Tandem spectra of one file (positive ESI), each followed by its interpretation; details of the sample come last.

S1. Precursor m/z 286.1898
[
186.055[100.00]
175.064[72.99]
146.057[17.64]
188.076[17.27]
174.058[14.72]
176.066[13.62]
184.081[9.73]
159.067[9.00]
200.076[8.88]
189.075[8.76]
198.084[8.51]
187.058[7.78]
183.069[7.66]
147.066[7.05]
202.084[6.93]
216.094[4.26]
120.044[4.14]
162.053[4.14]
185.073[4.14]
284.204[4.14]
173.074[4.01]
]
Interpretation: Likely calcium adduct ion: CaC17H28N+. Eluted at 426 s.

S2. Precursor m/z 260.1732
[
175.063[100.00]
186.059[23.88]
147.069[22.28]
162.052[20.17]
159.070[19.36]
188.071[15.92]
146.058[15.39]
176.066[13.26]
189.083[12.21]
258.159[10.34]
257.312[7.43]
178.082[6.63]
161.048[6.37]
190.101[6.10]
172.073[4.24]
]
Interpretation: Likely calcium adduct ion: CaC15H26N+. This scan alone may not settle the call. Eluted at 420 s.

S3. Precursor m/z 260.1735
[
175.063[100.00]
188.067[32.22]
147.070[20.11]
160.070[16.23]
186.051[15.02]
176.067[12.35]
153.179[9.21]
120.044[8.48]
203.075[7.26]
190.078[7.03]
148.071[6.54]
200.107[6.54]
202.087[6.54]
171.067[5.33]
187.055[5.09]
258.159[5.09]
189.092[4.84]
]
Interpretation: Likely calcium adduct ion: CaC15H26N+. This scan alone may not settle the call. Eluted at 424 s.

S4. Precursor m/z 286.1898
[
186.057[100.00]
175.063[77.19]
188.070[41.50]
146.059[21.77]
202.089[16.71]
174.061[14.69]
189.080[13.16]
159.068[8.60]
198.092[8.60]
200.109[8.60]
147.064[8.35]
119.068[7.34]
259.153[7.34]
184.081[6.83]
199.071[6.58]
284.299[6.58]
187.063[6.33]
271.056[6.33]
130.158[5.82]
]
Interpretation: Likely calcium adduct ion: CaC17H28N+. Eluted at 417 s.

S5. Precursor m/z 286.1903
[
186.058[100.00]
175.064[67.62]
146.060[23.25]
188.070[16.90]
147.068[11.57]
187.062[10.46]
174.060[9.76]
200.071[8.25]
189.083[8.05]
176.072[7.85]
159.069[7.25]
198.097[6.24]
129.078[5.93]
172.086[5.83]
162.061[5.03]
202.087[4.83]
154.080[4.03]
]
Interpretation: Likely calcium adduct ion: CaC17H28N+. Eluted at 428 s.

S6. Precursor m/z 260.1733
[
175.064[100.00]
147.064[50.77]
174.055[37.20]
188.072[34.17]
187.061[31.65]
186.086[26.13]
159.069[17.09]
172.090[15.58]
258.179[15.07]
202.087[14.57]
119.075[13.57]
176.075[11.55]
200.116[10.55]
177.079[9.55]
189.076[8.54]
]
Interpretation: Likely calcium adduct ion: CaC15H26N+. This scan alone may not settle the call. Eluted at 421 s.

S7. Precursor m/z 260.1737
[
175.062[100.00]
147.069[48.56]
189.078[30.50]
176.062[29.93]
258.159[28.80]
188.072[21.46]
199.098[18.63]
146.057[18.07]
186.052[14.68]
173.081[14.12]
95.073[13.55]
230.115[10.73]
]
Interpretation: Likely calcium adduct ion: CaC15H26N+. This scan alone may not settle the call. Eluted at 411 s.

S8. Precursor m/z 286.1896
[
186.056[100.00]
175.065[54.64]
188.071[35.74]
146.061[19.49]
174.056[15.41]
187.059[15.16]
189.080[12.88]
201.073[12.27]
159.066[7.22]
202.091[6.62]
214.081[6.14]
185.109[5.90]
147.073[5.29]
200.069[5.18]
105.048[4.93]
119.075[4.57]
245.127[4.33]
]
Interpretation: Likely calcium adduct ion: CaC17H28N+. Eluted at 415 s.

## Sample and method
Source: Pseudomonas aeruginosa
MS platform: microTOF LC
Run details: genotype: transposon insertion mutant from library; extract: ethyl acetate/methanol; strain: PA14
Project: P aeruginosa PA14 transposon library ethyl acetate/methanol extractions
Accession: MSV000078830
